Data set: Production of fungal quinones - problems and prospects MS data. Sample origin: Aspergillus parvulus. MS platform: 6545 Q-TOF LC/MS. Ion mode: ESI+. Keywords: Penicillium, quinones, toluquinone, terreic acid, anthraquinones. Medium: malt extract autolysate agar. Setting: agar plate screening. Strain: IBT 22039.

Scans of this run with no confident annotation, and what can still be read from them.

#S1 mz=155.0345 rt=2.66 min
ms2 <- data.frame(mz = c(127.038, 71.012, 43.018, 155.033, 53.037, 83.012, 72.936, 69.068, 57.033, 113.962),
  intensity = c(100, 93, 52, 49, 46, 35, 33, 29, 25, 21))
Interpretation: C7H7O4+; most likely C7H6O4 as [M+H]+. No structure assigned.
Ranked candidates for C7H6O4 [M+H]+: 2-(3-hydroxy-4-oxopyran-2-yl)acetaldehyde, O=CCc1occc(=O)c1O 17%; 3-methyl-4-oxopyran-2-carboxylic acid, Cc1c(C(=O)O)occc1=O 10%; Cc1oc(C=O)cc(=O)c1O (in silico) 4%; other 69%
Fragment ions: 43.018 C2H3O+; 53.037 C4H5+; 57.033 C3H5O+; 71.012 C3H3O2+; 83.012 C4H3O2+; 127.038 C6H7O3+; 155.033 precursor

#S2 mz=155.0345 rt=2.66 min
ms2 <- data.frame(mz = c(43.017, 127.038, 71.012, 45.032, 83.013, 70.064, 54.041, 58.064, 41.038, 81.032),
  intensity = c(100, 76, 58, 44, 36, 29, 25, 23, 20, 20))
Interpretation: Neutral losses: CO to 127.038, C2H2O3 to 81.032. Fragments with one fitting formula: 127.038 C6H7O3+, 71.012 C3H3O2+, 43.017 C2H3O+, 41.038 C3H5+.

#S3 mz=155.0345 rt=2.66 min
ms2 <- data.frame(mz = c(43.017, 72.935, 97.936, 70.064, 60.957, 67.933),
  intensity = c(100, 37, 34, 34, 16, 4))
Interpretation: Fragments with one fitting formula: 43.017 C2H3O+.

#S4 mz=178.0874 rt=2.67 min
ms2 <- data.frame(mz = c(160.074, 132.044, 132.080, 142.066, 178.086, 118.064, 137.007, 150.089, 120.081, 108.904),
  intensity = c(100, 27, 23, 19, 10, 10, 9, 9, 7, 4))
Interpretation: C10H12NO2+; most likely C10H11NO2 as [M+H]+. No structure assigned.
Ranked candidates for C10H11NO2 [M+H]+: 3-(2-hydroxyethyl)-1,3-dihydroindol-2-one, O=C1Nc2ccccc2C1CCO 9%; 3-hydroxy-1,3,4,5-tetrahydro-1-benzazepin-2-one, O=C1Nc2ccccc2CCC1O 8%; 3a-Hydroxyfuroindoline, OC12CCOC1Nc1ccccc12 4%; CC1c2ccccc2NC(=O)C1O (in silico) 3%; other 76%
Fragment ions: 118.064 C8H8N+; 120.081 C8H10N+; 132.044 C8H6NO+; 132.080 C9H10N+; 160.074 C10H10NO+; 178.086 precursor

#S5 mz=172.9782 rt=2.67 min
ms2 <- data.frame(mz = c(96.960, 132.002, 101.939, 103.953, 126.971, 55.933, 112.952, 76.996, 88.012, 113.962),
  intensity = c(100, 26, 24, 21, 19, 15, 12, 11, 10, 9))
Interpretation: Likely inorganic or metal-containing ion.

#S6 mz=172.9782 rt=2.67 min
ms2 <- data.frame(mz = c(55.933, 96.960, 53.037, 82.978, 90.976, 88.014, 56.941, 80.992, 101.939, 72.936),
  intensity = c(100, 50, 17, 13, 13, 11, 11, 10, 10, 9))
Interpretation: Likely inorganic or metal-containing ion.

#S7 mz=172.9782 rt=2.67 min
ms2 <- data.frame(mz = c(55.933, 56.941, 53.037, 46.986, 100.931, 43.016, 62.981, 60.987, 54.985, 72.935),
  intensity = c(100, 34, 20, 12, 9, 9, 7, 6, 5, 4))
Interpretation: Likely inorganic or metal-containing ion.

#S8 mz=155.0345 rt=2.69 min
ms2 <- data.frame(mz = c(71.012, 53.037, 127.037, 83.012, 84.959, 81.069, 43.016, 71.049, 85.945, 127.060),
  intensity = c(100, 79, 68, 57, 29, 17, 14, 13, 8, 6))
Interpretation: C7H7O4+; most likely C7H6O4 as [M+H]+. No structure assigned. A better scan would help confirm this.
Ranked candidates for C7H6O4 [M+H]+: Terreic acid, CC1=C(O)C(=O)C2OC2C1=O 12%; other 88%
Fragment ions: 53.037 C4H5+; 71.012 C3H3O2+; 71.049 C4H7O+; 83.012 C4H3O2+; 127.037 C6H7O3+

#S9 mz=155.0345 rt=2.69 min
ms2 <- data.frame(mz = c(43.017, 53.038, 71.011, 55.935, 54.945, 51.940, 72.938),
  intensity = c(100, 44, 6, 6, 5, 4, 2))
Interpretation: Composition C7H7O4+; not identified further. A better scan would help confirm this.

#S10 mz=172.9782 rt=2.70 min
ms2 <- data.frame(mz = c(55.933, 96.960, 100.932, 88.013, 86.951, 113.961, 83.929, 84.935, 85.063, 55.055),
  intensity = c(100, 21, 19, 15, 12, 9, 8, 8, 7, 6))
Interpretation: Likely inorganic or metal-containing ion.

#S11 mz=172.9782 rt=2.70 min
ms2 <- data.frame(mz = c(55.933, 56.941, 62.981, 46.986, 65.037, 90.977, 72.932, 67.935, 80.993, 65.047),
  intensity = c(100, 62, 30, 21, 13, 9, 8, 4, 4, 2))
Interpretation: Likely inorganic or metal-containing ion.

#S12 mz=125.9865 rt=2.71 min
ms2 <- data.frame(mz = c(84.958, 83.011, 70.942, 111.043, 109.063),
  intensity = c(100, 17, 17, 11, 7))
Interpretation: Likely inorganic or metal-containing ion. A better scan would help confirm this.

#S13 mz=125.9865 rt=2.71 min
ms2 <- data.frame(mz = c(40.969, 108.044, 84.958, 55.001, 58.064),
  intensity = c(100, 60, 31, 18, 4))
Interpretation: Likely inorganic or metal-containing ion. A better scan would help confirm this.

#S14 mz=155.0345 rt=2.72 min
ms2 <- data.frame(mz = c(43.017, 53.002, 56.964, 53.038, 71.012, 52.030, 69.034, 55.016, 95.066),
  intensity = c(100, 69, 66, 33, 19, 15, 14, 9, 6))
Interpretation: C7H7O4+; most likely C7H6O4 as [M+H]+. No structure assigned.
Ranked candidates for C7H6O4 [M+H]+: Cc1occc(=O)c1C(=O)O (in silico) 19%; 3-methyl-4-oxopyran-2-carboxylic acid, Cc1c(C(=O)O)occc1=O 4%; 5-methyl-4-oxopyran-2-carboxylic acid, Cc1coc(C(=O)O)cc1=O 4%; other 73%
Fragment ions: 43.017 C2H3O+; 53.002 C3HO+; 53.038 C4H5+; 69.034 C4H5O+; 71.012 C3H3O2+

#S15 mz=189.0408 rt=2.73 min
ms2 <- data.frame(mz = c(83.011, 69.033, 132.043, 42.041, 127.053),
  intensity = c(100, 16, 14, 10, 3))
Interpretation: Composition C7H9O6+; not identified further. A better scan would help confirm this.
Fragment ions: 69.033 C4H5O+; 83.011 C4H3O2+

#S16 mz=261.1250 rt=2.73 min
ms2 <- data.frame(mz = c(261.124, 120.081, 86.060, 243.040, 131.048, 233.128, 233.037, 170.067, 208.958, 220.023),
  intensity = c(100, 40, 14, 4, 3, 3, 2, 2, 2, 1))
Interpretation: Ranked ion formulas (unconfirmed): C14H17N2O3+ (60% of fragment height). The first would be C14H16N2O3 as [M+H]+. If C14H17N2O3+: assigned ions: 131.048 C9H7O+, 120.081 C8H10N+, 86.060 C4H8NO+.

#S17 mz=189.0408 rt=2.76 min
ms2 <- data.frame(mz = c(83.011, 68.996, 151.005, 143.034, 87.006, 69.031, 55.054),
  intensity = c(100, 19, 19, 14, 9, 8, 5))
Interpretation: Ion formula probably C7H9O6+.
Ranked candidates for C7H8O6 [M+H]+: 3-(methoxycarbonyl)pent-2-enedioic acid, COC(=O)C(=CC(=O)O)CC(=O)O 15%; dimethyl 2-(formyloxymethylidene)propanedioate, COC(=O)C(=COC=O)C(=O)OC 9%; COC(=O)CC(=O)C(=O)CC(=O)O (in silico) 5%; other 71%
Fragment ions: 55.054 C4H7+; 68.996 C3HO2+; 83.011 C4H3O2+

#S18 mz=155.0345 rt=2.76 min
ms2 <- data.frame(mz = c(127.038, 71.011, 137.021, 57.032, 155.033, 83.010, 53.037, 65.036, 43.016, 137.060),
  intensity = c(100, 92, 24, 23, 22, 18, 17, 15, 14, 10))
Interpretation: C7H7O4+; most likely C7H6O4 as [M+H]+. No structure assigned. A better scan would help confirm this.
Ranked candidates for C7H6O4 [M+H]+: Terreic acid, CC1=C(O)C(=O)C2OC2C1=O 12%; Xylaric acid, O=C(O)Cc1coccc1=O 6%; 2-(3-hydroxy-4-oxopyran-2-yl)acetaldehyde, O=CCc1occc(=O)c1O 4%; other 78%
Fragment ions: 71.011 C3H3O2+; 127.038 C6H7O3+; 155.033 precursor

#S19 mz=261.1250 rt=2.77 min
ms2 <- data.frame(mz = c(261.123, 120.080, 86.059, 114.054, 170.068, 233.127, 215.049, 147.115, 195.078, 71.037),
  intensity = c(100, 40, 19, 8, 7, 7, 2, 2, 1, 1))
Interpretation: Likely cyclo(Phe-4-Hyp), O=C1C(Cc2ccccc2)N=C(O)C2CC(O)CN12 (C14H16N2O3, [M+H]+). Likely class: Carboxylic acids and derivatives.
Ranked candidates for C14H16N2O3 [M+H]+: cyclo(Phe-4-Hyp), O=C1C(Cc2ccccc2)N=C(O)C2CC(O)CN12 72%; cyclo(-L-Phe-D-6-Hyp), O=C1C(Cc2ccccc2)N=C(O)C2(O)CCCN12 10%; other 18%
Fragment ions: 86.059 C4H8NO+; 114.054 C5H8NO2+; 120.080 C8H10N+ phenylalanine immonium; 170.068 C7H10N2O3+•; 233.127 C13H17N2O2+; 261.123 precursor

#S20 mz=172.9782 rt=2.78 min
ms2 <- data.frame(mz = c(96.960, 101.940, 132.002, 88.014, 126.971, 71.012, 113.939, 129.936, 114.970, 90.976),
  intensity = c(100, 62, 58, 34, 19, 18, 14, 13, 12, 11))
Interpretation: Likely inorganic or metal-containing ion.

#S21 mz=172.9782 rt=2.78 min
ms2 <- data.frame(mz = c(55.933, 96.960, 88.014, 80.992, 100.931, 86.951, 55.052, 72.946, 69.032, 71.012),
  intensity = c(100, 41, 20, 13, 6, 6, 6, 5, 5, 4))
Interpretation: Likely inorganic or metal-containing ion.

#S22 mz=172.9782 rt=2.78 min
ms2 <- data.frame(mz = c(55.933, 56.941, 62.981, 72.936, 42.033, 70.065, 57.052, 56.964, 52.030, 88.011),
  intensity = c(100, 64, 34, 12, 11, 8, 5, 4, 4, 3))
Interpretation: Likely inorganic or metal-containing ion.

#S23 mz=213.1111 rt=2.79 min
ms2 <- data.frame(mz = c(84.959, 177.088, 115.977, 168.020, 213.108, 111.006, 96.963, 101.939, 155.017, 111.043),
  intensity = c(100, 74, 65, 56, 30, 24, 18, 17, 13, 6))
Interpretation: Neutral losses: 2 H2O to 177.088. Fragments with one fitting formula: 111.006 C5H3O3+.

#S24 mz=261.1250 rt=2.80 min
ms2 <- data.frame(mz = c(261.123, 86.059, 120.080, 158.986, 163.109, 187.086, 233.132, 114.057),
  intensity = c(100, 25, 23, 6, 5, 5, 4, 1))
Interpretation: Tentatively cyclo(Phe-4-Hyp), O=C1C(Cc2ccccc2)N=C(O)C2CC(O)CN12 (C14H16N2O3, [M+H]+). Likely class: Carboxylic acids and derivatives.
Ranked candidates for C14H16N2O3 [M+H]+: cyclo(Phe-4-Hyp), O=C1C(Cc2ccccc2)N=C(O)C2CC(O)CN12 69%; cyclo(-L-Phe-D-6-Hyp), O=C1C(Cc2ccccc2)N=C(O)C2(O)CCCN12 10%; other 21%
Fragment ions: 86.059 C4H8NO+; 120.080 C8H10N+; 187.086 C11H11N2O+; 261.123 precursor

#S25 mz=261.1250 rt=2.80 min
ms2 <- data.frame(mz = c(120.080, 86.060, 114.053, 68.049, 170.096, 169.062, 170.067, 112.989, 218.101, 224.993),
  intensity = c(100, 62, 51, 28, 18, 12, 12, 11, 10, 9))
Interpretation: Likely cyclo(Phe-4-Hyp), O=C1C(Cc2ccccc2)N=C(O)C2CC(O)CN12 (C14H16N2O3, [M+H]+). Likely class: Carboxylic acids and derivatives.
Ranked candidates for C14H16N2O3 [M+H]+: cyclo(Phe-4-Hyp), O=C1C(Cc2ccccc2)N=C(O)C2CC(O)CN12 70%; cyclo(-L-Phe-D-6-Hyp), O=C1C(Cc2ccccc2)N=C(O)C2(O)CCCN12 10%; other 20%
Fragment ions: 68.049 C4H6N+; 86.060 C4H8NO+; 114.053 C5H8NO2+; 120.080 C8H10N+ phenylalanine immonium; 170.067 C7H10N2O3+•; 170.096 C12H12N+

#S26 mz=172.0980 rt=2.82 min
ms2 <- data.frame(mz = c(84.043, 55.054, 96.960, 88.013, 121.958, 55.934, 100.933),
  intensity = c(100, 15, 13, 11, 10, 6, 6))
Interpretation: C8H14NO3+; most likely C8H13NO3 as [M+H]+. No structure assigned.
Ranked candidates for C8H13NO3 [M+H]+: propan-2-yl (2S)-5-oxopyrrolidine-2-carboxylate, CC(C)OC(=O)C1CCC(=O)N1 12%; other 88%
Fragment ions: 55.054 C4H7+; 84.043 C4H6NO+

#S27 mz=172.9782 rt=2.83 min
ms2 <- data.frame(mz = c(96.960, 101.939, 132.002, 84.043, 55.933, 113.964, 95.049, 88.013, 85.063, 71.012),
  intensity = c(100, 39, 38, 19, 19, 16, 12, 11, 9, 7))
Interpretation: Likely inorganic or metal-containing ion.

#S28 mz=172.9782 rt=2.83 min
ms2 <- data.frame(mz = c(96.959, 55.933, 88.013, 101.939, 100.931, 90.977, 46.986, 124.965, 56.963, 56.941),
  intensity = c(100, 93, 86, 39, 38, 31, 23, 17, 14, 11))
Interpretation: Likely inorganic or metal-containing ion.

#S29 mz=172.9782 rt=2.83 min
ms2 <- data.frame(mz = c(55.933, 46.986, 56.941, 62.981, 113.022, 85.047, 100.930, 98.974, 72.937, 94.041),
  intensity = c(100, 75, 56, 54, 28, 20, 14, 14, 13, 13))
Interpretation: Likely inorganic or metal-containing ion.

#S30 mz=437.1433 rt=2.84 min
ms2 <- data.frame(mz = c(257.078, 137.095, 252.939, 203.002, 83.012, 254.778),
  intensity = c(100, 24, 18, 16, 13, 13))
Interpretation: Ranked ion formulas (unconfirmed): C16H25N2O12+ (71% of fragment height). Fragments with one fitting formula: 137.095 C9H13O+, 83.012 C4H3O2+.
